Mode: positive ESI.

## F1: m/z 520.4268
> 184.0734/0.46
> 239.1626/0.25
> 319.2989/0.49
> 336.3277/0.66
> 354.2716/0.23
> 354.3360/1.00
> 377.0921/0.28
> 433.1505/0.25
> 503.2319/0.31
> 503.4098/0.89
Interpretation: Formula: undetermined. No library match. Elutes at 163 s.

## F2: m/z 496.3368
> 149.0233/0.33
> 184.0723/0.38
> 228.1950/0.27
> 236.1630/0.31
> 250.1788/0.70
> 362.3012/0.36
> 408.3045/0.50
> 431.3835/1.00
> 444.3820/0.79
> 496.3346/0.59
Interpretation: Formula: undetermined. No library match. Elutes at 184 s.

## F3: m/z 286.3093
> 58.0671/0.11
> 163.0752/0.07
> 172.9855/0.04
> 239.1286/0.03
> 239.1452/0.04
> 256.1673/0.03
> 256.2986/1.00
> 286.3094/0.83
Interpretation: Tentative composition C18H40NO+. Confidence 0.73. Elutes at 225 s.
Assigned peaks: 256.2986 C17H38N+ loss of CH2O; 286.3094 precursor

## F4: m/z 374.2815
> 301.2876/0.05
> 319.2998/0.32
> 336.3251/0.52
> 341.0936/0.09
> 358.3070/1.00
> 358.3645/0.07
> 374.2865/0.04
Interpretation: Tentative composition C22H41KNO+. This ion alone may not settle the call. Some main peaks are unassigned, so the spectrum may be mixed. Elutes at 235 s.

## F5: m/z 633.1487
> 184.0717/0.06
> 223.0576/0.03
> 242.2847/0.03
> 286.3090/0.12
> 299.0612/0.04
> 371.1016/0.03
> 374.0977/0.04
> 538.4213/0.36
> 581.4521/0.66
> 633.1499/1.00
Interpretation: Reads as siloxane background ion. A better scan would help confirm this. Confidence 0.93. Elutes at 239 s.

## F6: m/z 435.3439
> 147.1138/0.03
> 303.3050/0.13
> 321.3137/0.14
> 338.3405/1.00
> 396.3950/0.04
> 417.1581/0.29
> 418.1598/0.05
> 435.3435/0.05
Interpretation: Tentative composition C25H48NaO4+. This ion alone may not settle the call. Elutes at 274 s.

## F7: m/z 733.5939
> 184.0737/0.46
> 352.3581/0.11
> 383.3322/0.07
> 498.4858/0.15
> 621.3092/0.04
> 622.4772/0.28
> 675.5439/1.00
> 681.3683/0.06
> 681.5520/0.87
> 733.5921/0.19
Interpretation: Tentative formulas, best first: C40H81N2O9+, score 0.09. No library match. Elutes at 314 s.

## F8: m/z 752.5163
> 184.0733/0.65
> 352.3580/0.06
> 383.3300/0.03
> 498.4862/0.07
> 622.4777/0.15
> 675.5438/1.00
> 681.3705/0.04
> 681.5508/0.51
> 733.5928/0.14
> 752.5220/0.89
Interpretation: Tentative composition C42H75NO8P+. Elutes at 315 s.

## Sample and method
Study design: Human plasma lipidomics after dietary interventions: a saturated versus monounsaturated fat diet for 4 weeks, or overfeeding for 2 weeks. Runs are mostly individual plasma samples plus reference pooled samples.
Run type: pooled QC
Dataset: Metabolomics Workbench ST000668 - GNPS - Diet manipulation on the lipidome
Accession: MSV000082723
